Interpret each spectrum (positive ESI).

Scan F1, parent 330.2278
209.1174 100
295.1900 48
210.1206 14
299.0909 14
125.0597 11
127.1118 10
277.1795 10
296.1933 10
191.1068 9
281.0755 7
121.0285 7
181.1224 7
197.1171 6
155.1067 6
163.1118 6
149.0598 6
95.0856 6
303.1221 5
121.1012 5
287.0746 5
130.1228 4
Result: C17H32NO5+; most likely C17H28O5 as [M+NH4]+. No structure assigned. Some main peaks are unassigned, so the spectrum may be mixed. tR 3.5 min.

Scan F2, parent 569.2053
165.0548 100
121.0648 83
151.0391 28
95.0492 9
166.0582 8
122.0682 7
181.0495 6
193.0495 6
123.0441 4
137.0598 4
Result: Best ion formula, uncertain: C30H33O11+. (p = 0.82). tR 3.5 min.
Annotated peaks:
95.0492 = C6H7O+
121.0648 = C8H9O+
123.0441 = C7H7O2+
137.0598 = C8H9O2+
151.0391 = C8H7O3+
165.0548 = C9H9O3+
181.0495 = C9H9O4+
193.0495 = C10H9O4+

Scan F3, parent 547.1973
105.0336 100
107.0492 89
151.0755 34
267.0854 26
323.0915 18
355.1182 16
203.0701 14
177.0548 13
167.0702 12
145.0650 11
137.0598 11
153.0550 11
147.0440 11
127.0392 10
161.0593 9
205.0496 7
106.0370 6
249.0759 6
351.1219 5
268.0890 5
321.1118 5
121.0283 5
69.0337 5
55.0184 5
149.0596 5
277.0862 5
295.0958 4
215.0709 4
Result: Low-mass fragments fit 153.0550 C8H9O3+, 127.0392 C6H7O3+, 107.0492 C7H7O+. Formula candidates: C31H31O9+ 0.31. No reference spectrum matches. tR 3.5 min.

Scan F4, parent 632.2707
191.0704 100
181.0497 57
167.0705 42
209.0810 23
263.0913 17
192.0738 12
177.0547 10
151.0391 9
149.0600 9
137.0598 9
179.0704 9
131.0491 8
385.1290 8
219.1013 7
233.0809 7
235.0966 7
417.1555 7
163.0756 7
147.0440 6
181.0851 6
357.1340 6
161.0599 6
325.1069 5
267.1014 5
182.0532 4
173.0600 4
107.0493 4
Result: Tentatively buddlenol C, COc1cc(C(O)C(CO)Oc2c(OC)cc(C3OCC4C(c5cc(OC)c(O)c(OC)c5)OCC34)cc2OC)ccc1O or a related isomer (C32H38O12, [M+NH4]+). Class: Furanoid lignans. (p = 0.52). tR 3.5 min.
Annotated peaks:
107.0493 = C7H7O+
131.0491 = C9H7O+
137.0598 = C8H9O2+
147.0440 = C9H7O2+
149.0600 = C9H9O2+
151.0391 = C8H7O3+
161.0599 = C10H9O2+
163.0756 = C10H11O2+
167.0705 = C9H11O3+
173.0600 = C11H9O2+
177.0547 = C10H9O3+
179.0704 = C10H11O3+
181.0497 = C9H9O4+
181.0851 = C10H13O3+
191.0704 = C11H11O3+
209.0810 = C11H13O4+
219.1013 = C13H15O3+
233.0809 = C13H13O4+
235.0966 = C13H15O4+
263.0913 = C14H15O5+
267.1014 = C17H15O3+
325.1069 = C19H17O5+
357.1340 = C20H21O6+
385.1290 = C21H21O7+
417.1555 = C22H25O8+

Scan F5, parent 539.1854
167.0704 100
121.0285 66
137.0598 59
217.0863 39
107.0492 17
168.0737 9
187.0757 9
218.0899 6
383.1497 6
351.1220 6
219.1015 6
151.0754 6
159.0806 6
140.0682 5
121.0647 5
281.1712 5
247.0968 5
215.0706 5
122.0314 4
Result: Low-mass fragments fit 107.0492 C7H7O+. Formula candidates: C24H31N2O12+ 0.13. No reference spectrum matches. tR 3.4 min.

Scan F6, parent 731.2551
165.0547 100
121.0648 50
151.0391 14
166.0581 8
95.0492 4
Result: Best ion formula, uncertain: C36H43O16+. (p = 0.69). tR 3.5 min.
Annotated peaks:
95.0492 = C6H7O+
121.0648 = C8H9O+
151.0391 = C8H7O3+
165.0547 = C9H9O3+

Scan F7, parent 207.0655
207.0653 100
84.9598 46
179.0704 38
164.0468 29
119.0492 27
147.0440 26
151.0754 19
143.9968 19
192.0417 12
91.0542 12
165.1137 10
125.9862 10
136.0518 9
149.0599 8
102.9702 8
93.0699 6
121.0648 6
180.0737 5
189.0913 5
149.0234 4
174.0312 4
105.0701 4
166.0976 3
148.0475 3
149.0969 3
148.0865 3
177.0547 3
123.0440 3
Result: Best ion formula, uncertain: C11H11O4+. (p = 0.81). tR 3.4 min.
Annotated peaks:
91.0542 = C7H7+
93.0699 = C7H9+
105.0701 = C8H9+
119.0492 = C8H7O+ loss of C3H4O3
121.0648 = C8H9O+ loss of C3H2O3
123.0440 = C7H7O2+ loss of C4H4O2
136.0518 = C8H8O2+•
147.0440 = C9H7O2+ loss of C2H4O2
149.0234 = C8H5O3+ loss of C3H6O
149.0599 = C9H9O2+ loss of C2H2O2
151.0754 = C9H11O2+ loss of C2O2
164.0468 = C9H8O3+•
177.0547 = C10H9O3+ loss of CH2O
179.0704 = C10H11O3+ loss of CO
192.0417 = C10H8O4+•
207.0653 = C11H11O4+ (precursor)

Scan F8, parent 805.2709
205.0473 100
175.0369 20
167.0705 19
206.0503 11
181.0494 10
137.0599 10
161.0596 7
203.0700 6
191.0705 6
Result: C40H46NaO16+; most likely C40H46O16 as [M+Na]+. No structure assigned. Another ion of the same compound would help confirm this. (p = 0.84). tR 3.4 min.
Annotated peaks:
137.0599 = C8H9O2+
161.0596 = C10H9O2+
167.0705 = C9H11O3+
175.0369 = C8H8NaO3+
181.0494 = C9H9O4+
191.0705 = C11H11O3+
203.0700 = C12H11O3+
205.0473 = C9H10NaO4+

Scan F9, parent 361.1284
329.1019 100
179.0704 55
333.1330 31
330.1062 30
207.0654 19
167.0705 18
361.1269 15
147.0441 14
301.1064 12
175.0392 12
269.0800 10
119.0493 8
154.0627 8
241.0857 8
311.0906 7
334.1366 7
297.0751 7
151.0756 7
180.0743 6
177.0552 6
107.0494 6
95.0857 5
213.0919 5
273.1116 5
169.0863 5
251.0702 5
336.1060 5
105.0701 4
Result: C19H21O7+; most likely C19H20O7 as [M+H]+. No structure assigned. (p = 0.73). tR 3.4 min.
Annotated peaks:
95.0857 = C7H11+
105.0701 = C8H9+
107.0494 = C7H7O+
119.0493 = C8H7O+
147.0441 = C9H7O2+
151.0756 = C9H11O2+
167.0705 = C9H11O3+
169.0863 = C9H13O3+
175.0392 = C10H7O3+
177.0552 = C10H9O3+
179.0704 = C10H11O3+
207.0654 = C11H11O4+
213.0919 = C14H13O2+
241.0857 = C15H13O3+
251.0702 = C16H11O3+
269.0800 = C16H13O4+ loss of C3H8O3
273.1116 = C16H17O4+ loss of C3H4O3
297.0751 = C17H13O5+ loss of C2H8O2
301.1064 = C17H17O5+ loss of C2H4O2
311.0906 = C18H15O5+ loss of CH6O2
329.1019 = C18H17O6+ loss of CH4O
333.1330 = C18H21O6+ loss of CO
361.1269 = C19H21O7+ (precursor)

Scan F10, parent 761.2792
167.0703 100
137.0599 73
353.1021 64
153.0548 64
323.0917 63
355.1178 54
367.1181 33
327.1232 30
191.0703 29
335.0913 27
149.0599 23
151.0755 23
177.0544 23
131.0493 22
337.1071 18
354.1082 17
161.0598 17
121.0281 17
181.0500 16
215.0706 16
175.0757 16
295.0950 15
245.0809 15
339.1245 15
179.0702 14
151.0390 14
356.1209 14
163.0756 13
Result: Best ion formula, uncertain: C41H45O14+. (p = 0.78). tR 3.5 min.
Annotated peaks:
121.0281 = C7H5O2+
131.0493 = C9H7O+
137.0599 = C8H9O2+
149.0599 = C9H9O2+
151.0390 = C8H7O3+
151.0755 = C9H11O2+
153.0548 = C8H9O3+
161.0598 = C10H9O2+
163.0756 = C10H11O2+
167.0703 = C9H11O3+
175.0757 = C11H11O2+
177.0544 = C10H9O3+
179.0702 = C10H11O3+
181.0500 = C9H9O4+
191.0703 = C11H11O3+
215.0706 = C13H11O3+
245.0809 = C14H13O4+
295.0950 = C18H15O4+
323.0917 = C19H15O5+
327.1232 = C19H19O5+
335.0913 = C20H15O5+
337.1071 = C20H17O5+
339.1245 = C20H19O5+
353.1021 = C20H17O6+
355.1178 = C20H19O6+
367.1181 = C21H19O6+

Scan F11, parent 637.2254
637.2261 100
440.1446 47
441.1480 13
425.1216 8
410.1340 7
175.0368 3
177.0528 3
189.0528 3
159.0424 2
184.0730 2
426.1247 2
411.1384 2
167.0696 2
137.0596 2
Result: Tentatively buddlenol C, COc1cc(C(O)C(CO)Oc2c(OC)cc(C3OCC4C(c5cc(OC)c(O)c(OC)c5)OCC34)cc2OC)ccc1O or a related isomer (C32H38O12, [M+Na]+). Class: Furanoid lignans. (p = 0.52). tR 3.4 min.
Annotated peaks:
137.0596 = C8H9O2+
159.0424 = C8H8NaO2+
167.0696 = C9H11O3+
175.0368 = C8H8NaO3+
177.0528 = C8H10NaO3+
189.0528 = C9H10NaO3+
637.2261 = C32H38NaO12+ (precursor)
Ranked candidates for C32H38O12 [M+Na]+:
buddlenol C, COc1cc(C(O)C(CO)Oc2c(OC)cc(C3OCC4C(c5cc(OC)c(O)c(OC)c5)OCC34)cc2OC)ccc1O 0.16
COc1cc(C2OCC3C(c4cc(OC)c(OC(CO)C(O)c5cccc(O)c5OC)c(OC)c4)OCC23)cc(OC)c1O 0.07
COc1cc(C(O)C(OC)Oc2c(OC)cc(C3OCC4C(c5cc(OC)c(O)c(OC)c5)OCC34)cc2OC)ccc1O 0.04
other 0.73

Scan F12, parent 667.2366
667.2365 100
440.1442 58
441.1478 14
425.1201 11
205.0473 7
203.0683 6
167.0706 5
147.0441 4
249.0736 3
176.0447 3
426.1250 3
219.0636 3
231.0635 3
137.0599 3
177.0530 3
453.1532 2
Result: Tentatively COc1cc(C(O)C(CO)Oc2c(OC)cc(C3OCC4C(c5cc(OC)c(O)c(OC)c5)OCC34)cc2OC)cc(OC)c1O or a related isomer (C33H40O13, [M+Na]+). (p = 0.52). tR 3.4 min.
Annotated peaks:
137.0599 = C8H9O2+
147.0441 = C9H7O2+
167.0706 = C9H11O3+
177.0530 = C8H10NaO3+
203.0683 = C10H12NaO3+
205.0473 = C9H10NaO4+
219.0636 = C10H12NaO4+
231.0635 = C11H12NaO4+
249.0736 = C11H14NaO5+
425.1201 = C21H22NaO8+
440.1442 = C22H25NaO8+•
667.2365 = C33H40NaO13+ (precursor)
Ranked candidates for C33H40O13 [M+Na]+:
COc1cc(C(O)C(CO)Oc2c(OC)cc(C3OCC4C(c5cc(OC)c(O)c(OC)c5)OCC34)cc2OC)cc(OC)c1O 0.32
COc1cc(C2OCC3C(c4cc(OC)c(OC(CO)C(O)c5ccc(OC)c(O)c5OC)c(OC)c4)OCC23)cc(OC)c1O 0.21
other 0.47

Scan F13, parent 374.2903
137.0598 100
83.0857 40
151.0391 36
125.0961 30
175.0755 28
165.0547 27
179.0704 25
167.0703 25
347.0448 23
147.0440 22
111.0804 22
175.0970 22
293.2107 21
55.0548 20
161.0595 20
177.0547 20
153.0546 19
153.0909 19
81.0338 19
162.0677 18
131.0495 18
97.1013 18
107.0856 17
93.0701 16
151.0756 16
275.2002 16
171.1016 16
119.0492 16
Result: Best ion formula, uncertain: C20H40NO5+. This scan alone may not settle the call. (p = 0.67). tR 3.5 min.
Annotated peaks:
55.0548 = C4H7+
81.0338 = C5H5O+
83.0857 = C6H11+
93.0701 = C7H9+
97.1013 = C7H13+
107.0856 = C8H11+
111.0804 = C7H11O+
119.0492 = C8H7O+
125.0961 = C8H13O+
131.0495 = C9H7O+
137.0598 = C8H9O2+
147.0440 = C9H7O2+
151.0391 = C8H7O3+
151.0756 = C9H11O2+
153.0546 = C8H9O3+
153.0909 = C9H13O2+
161.0595 = C10H9O2+
162.0677 = C10H10O2+•
165.0547 = C9H9O3+
167.0703 = C9H11O3+
171.1016 = C9H15O3+
175.0755 = C11H11O2+
175.0970 = C8H15O4+
179.0704 = C10H11O3+
275.2002 = C18H27O2+ loss of C2H13NO3
293.2107 = C18H29O3+ loss of C2H11NO2

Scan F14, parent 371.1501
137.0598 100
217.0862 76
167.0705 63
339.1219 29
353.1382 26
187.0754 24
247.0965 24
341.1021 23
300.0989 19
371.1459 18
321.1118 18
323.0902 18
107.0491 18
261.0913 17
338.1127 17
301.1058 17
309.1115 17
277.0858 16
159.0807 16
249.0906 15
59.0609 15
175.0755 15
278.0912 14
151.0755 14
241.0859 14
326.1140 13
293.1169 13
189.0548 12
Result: Tentatively Medioresil, COc1cc(C2OCC3C(c4cc(OC)c(O)c(OC)c4)OCC23)ccc1O (C21H24O7, [M+H-H2O]+). (p = 0.56). tR 3.4 min.
Annotated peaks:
107.0491 = C7H7O+
137.0598 = C8H9O2+
151.0755 = C9H11O2+
159.0807 = C11H11O+
167.0705 = C9H11O3+
175.0755 = C11H11O2+
187.0754 = C12H11O2+
189.0548 = C11H9O3+
217.0862 = C13H13O3+
241.0859 = C15H13O3+
247.0965 = C14H15O4+
249.0906 = C17H13O2+
261.0913 = C18H13O2+
277.0858 = C18H13O3+ loss of C3H10O3
293.1169 = C19H17O3+ loss of C2H6O3
300.0989 = C17H16O5+•
301.1058 = C17H17O5+ loss of C4H6O
309.1115 = C19H17O4+ loss of C2H6O2
321.1118 = C20H17O4+ loss of CH6O2
323.0902 = C19H15O5+ loss of C2H8O
326.1140 = C19H18O5+•
339.1219 = C20H19O5+ loss of CH4O
341.1021 = C19H17O6+ loss of C2H6
353.1382 = C21H21O5+ loss of H2O
371.1459 = C21H23O6+ (precursor)
Ranked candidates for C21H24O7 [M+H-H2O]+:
Medioresil, COc1cc(C2OCC3C(c4cc(OC)c(O)c(OC)c4)OCC23)ccc1O 0.56
other 0.44

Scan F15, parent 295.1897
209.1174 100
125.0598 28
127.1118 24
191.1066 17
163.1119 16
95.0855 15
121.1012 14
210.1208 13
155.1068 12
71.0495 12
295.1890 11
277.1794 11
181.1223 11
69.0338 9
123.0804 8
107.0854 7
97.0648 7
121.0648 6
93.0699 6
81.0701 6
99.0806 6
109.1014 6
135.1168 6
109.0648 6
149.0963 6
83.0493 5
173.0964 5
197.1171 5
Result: C17H27O4+; most likely C17H26O4 as [M+H]+. No structure assigned. (p = 0.87). tR 3.4 min.
Annotated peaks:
69.0338 = C4H5O+
71.0495 = C4H7O+
81.0701 = C6H9+
83.0493 = C5H7O+
93.0699 = C7H9+
95.0855 = C7H11+
97.0648 = C6H9O+
99.0806 = C6H11O+
107.0854 = C8H11+
109.0648 = C7H9O+
109.1014 = C8H13+
121.0648 = C8H9O+
121.1012 = C9H13+
123.0804 = C8H11O+
125.0598 = C7H9O2+
127.1118 = C8H15O+
135.1168 = C10H15+
149.0963 = C10H13O+
155.1068 = C9H15O2+
163.1119 = C11H15O+
181.1223 = C11H17O2+
191.1066 = C12H15O2+
197.1171 = C11H17O3+ loss of C6H10O
209.1174 = C12H17O3+ loss of C5H10O
277.1794 = C17H25O3+ loss of H2O
295.1890 = C17H27O4+ (precursor)

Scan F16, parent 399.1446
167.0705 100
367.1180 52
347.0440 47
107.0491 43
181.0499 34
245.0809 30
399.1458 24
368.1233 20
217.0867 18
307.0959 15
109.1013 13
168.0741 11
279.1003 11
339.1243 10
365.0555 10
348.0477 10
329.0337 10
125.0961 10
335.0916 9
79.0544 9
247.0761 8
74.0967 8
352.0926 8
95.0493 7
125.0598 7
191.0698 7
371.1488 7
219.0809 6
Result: Likely calcium adduct ion: CaC16H27N2O7+. (p = 0.52). tR 3.5 min.

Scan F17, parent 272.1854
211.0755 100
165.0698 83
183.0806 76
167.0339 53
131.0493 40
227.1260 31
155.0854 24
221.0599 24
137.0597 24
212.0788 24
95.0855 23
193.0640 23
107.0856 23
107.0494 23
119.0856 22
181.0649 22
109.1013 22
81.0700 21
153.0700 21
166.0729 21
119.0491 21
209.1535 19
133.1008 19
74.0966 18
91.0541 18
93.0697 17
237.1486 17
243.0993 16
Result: C14H26NO4+; most likely C14H22O4 as [M+NH4]+. No structure assigned. tR 3.3 min.

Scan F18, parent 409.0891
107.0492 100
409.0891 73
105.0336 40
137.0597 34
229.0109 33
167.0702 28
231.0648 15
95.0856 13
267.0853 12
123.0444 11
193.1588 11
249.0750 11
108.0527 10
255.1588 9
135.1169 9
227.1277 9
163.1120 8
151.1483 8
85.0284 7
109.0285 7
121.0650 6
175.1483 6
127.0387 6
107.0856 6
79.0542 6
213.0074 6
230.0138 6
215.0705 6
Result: Likely Cleomiscosin A, COc1cc(C2Oc3c(OC)cc4ccc(=O)oc4c3OC2CO)ccc1O or a close isomer (C20H18O8, [M+Na]+). This scan alone may not settle the call. (p = 0.79). tR 3.4 min.
Annotated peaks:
79.0542 = C6H7+
85.0284 = C4H5O2+
95.0856 = C7H11+
105.0336 = C7H5O+
107.0492 = C7H7O+
107.0856 = C8H11+
109.0285 = C6H5O2+
121.0650 = C8H9O+
123.0444 = C7H7O2+
127.0387 = C6H7O3+
137.0597 = C8H9O2+
167.0702 = C9H11O3+
215.0705 = C13H11O3+
229.0109 = C10H6NaO5+
231.0648 = C13H11O4+
249.0750 = C13H13O5+
409.0891 = C20H18NaO8+ (precursor)
Ranked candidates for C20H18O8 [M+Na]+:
Cleomiscosin A, COc1cc(C2Oc3c(OC)cc4ccc(=O)oc4c3OC2CO)ccc1O 0.33
Cleomiscosin B, COc1cc(C2Oc3c(c(OC)cc4ccc(=O)oc34)OC2CO)ccc1O 0.17
other 0.50

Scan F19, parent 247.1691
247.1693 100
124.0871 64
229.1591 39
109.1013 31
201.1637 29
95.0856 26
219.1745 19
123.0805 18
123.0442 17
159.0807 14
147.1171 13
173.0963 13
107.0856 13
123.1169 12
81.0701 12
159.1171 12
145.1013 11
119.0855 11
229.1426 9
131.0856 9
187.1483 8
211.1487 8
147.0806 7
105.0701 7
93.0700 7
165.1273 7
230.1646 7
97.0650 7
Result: Ion formula C16H23O2+; adduct and structure open. (p = 1.00). tR 3.5 min.
Annotated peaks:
81.0701 = C6H9+
93.0700 = C7H9+
95.0856 = C7H11+
97.0650 = C6H9O+
105.0701 = C8H9+
107.0856 = C8H11+
109.1013 = C8H13+
119.0855 = C9H11+
123.0442 = C7H7O2+
123.0805 = C8H11O+
123.1169 = C9H15+
131.0856 = C10H11+
145.1013 = C11H13+
147.0806 = C10H11O+
147.1171 = C11H15+
159.0807 = C11H11O+ loss of C5H12O
159.1171 = C12H15+ loss of C4H8O2
165.1273 = C11H17O+ loss of C5H6O
173.0963 = C12H13O+ loss of C4H10O
187.1483 = C14H19+ loss of C2H4O2
201.1637 = C15H21+ loss of CH2O2
211.1487 = C16H19+ loss of 2 H2O
219.1745 = C15H23O+ loss of CO
229.1591 = C16H21O+ loss of H2O
247.1693 = C16H23O2+ (precursor)

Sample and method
Source: Mus musculus
Instrument: Q Exactive
Preparation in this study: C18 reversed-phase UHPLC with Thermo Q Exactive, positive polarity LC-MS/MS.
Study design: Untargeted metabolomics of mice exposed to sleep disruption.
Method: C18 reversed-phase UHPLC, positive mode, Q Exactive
Strain: C57BL/6N
Treatment: sleep disruption (group not specified)
Project: ONR MouseStudy
MassIVE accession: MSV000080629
